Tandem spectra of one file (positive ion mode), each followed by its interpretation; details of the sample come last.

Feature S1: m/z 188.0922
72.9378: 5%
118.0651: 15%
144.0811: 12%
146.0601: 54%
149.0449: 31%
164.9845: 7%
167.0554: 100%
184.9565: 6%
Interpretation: Likely siloxane background ion. tR 139 s.

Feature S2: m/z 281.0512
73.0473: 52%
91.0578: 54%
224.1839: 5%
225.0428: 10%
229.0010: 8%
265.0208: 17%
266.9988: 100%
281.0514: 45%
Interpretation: Likely siloxane background ion. tR 157 s.

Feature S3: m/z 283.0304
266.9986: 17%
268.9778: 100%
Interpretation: Likely inorganic or metal-containing ion. tR 141 s.

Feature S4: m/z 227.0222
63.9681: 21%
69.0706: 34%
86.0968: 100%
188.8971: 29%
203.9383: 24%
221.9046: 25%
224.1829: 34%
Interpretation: Likely inorganic or metal-containing ion. This scan alone may not settle the call. tR 174 s.

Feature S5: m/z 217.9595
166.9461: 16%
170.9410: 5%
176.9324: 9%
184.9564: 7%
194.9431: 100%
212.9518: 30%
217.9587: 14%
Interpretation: Likely inorganic or metal-containing ion. tR 131 s.

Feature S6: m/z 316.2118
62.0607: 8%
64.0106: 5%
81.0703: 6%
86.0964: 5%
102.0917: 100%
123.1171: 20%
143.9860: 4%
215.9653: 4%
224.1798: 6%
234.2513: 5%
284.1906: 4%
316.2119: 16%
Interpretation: Likely formula C16H29NO5 ([M+H]+, ion C16H30NO5+). tR 167 s.
Peak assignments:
  62.0607 C2H8NO+
  81.0703 C6H9+
  86.0964 C5H12N+
  102.0917 C5H12NO+
  123.1171 C9H15+
  316.2119 C16H30NO5+ (precursor)

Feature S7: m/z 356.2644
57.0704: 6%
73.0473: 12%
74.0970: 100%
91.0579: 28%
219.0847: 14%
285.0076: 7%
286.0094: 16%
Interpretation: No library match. Formula: undetermined. Low-mass fragments fit 74.0970 C4H12N+, 57.0704 C4H9+. tR 177 s.

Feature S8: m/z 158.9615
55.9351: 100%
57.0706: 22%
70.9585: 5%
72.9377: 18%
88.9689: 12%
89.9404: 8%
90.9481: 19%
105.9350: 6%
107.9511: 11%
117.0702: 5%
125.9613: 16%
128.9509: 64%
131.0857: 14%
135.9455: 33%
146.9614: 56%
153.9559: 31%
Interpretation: Likely inorganic or metal-containing ion. tR 158 s.

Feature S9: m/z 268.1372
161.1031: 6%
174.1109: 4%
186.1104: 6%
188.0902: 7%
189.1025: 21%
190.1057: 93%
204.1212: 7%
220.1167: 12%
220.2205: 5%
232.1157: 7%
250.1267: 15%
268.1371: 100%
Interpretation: Best ion formula, uncertain: C13H19N2O4+. The selected precursor is its M+1 isotope peak. tR 146 s.

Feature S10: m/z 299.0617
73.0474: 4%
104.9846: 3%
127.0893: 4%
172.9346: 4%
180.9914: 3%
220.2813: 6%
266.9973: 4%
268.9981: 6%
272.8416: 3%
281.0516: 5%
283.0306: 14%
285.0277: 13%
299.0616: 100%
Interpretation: Likely metal adduct ion. tR 132 s.

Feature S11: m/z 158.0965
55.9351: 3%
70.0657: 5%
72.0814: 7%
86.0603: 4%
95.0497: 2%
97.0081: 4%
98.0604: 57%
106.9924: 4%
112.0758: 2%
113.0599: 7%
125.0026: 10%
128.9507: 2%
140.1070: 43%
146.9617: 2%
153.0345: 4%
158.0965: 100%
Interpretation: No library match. Formula: undetermined. Low-mass fragments fit 70.0657 C4H8N+. tR 141 s.

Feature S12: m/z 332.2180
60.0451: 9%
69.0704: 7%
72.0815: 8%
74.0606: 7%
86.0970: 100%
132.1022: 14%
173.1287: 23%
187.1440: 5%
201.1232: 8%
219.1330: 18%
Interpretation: Tentatively Leu-Ser-Ile, CCC(C)C(NC(=O)C(CO)NC(=O)C(N)CC(C)C)C(=O)O or a related isomer (C15H29N3O5, [M+H]+). tR 191 s.
Peak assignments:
  60.0451 C2H6NO+
  69.0704 C5H9+
  72.0815 C4H10N+
  74.0606 C3H8NO+
  86.0970 C5H12N+
  132.1022 C6H14NO2+
  173.1287 C8H17N2O2+
  187.1440 C9H19N2O2+
  201.1232 C9H17N2O3+
Possible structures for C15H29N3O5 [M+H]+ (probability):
  Ile-Ser-Ile, CCC(C)C(N)C(=O)NC(CO)C(=O)NC(C(=O)O)C(C)CC, p=0.11
  Leu-Ser-Leu, CC(C)CC(N)C(=O)NC(CO)C(=O)NC(CC(C)C)C(=O)O, p=0.06
  Ile-Ser-Leu, CCC(C)C(N)C(=O)NC(CO)C(=O)NC(CC(C)C)C(=O)O, p=0.04
  Leu-Ser-Ile, CCC(C)C(NC(=O)C(CO)NC(=O)C(N)CC(C)C)C(=O)O, p=0.04
  not listed, p=0.75

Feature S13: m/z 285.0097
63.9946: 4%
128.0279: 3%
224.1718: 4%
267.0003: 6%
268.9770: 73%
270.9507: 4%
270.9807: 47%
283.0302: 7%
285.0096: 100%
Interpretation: Likely inorganic or metal-containing ion. tR 176 s.

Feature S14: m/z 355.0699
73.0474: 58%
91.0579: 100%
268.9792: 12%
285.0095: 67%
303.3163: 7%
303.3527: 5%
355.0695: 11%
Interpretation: Likely siloxane background ion. tR 187 s.

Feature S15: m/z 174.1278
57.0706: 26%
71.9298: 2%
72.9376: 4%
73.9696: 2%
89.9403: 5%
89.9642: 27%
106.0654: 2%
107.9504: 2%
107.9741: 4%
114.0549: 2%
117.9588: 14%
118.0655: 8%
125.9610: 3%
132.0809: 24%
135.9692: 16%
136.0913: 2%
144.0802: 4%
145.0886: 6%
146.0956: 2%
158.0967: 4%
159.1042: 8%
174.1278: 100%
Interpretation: The ion is C12H16N+. tR 162 s.
Peak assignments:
  57.0706 C4H9+
  106.0654 C7H8N+ loss of C5H8
  118.0655 C8H8N+ loss of C4H8
  132.0809 C9H10N+ loss of C3H6
  144.0802 C10H10N+ loss of C2H6
  145.0886 C10H11N+•
  158.0967 C11H12N+ loss of CH4
  159.1042 C11H13N+•
  174.1278 C12H16N+ (precursor)

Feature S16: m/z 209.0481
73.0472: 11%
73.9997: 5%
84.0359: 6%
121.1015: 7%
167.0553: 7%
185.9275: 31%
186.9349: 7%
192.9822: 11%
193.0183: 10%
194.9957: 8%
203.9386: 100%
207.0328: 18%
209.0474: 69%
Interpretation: Likely inorganic or metal-containing ion. This scan alone may not settle the call. tR 137 s.

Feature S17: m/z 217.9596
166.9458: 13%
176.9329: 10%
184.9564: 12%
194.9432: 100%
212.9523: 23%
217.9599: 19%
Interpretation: Likely inorganic or metal-containing ion. tR 185 s.

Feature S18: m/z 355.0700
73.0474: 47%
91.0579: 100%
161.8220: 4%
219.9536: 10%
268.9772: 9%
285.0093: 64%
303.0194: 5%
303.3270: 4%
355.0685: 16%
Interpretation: Likely siloxane background ion. tR 164 s.

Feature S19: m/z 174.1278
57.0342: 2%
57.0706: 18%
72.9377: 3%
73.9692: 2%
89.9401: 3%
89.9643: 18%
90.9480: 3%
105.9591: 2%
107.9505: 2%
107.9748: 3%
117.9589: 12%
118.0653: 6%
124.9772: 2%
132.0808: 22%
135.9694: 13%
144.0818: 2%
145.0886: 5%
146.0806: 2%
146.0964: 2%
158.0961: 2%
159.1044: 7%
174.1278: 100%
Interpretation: Tentatively 2,2,4-Trimethyl-1,2-dihydroquinoline, CC1=CC(C)(C)Nc2ccccc21 (C12H15N, [M+H]+). tR 189 s.
Peak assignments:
  57.0706 C4H9+
  118.0653 C8H8N+ loss of C4H8
  132.0808 C9H10N+ loss of C3H6
  144.0818 C10H10N+ loss of C2H6
  145.0886 C10H11N+•
  146.0964 C10H12N+ loss of C2H4
  158.0961 C11H12N+ loss of CH4
  159.1044 C11H13N+•
  174.1278 C12H16N+ (precursor)
Possible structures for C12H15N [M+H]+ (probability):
  2,2,4-Trimethyl-1,2-dihydroquinoline, CC1=CC(C)(C)Nc2ccccc21, p=0.64
  3-tert-butyl-1H-indole, CC(C)(C)c1c[nH]c2ccccc12, p=0.06
  2-tert-butyl-3H-indole, CC(C)(C)C1=Nc2ccccc2C1, p=0.04
  not listed, p=0.26

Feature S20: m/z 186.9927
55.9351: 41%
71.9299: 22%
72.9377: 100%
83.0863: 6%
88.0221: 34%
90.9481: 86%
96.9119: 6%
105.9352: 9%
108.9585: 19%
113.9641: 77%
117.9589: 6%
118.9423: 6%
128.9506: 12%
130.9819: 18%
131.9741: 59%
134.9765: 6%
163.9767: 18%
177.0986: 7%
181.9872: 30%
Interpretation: Likely inorganic or metal-containing ion. tR 168 s.

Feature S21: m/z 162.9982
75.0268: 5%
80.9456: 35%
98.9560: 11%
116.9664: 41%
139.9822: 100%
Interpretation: Likely inorganic or metal-containing ion. tR 186 s.

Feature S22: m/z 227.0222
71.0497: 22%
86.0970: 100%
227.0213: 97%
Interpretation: Likely inorganic or metal-containing ion. This scan alone may not settle the call. tR 129 s.

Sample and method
Sample origin: Nostoc sp. PCC 7120
Instrument: Q Exactive HF
Method: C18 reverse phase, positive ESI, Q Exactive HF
Extract: solid-phase extraction of supernatant
Material: culture supernatant (SPE)
Study: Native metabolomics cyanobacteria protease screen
Tags: Native metabolomics, Cyanobacteria, Protease, Inhibitor
Repository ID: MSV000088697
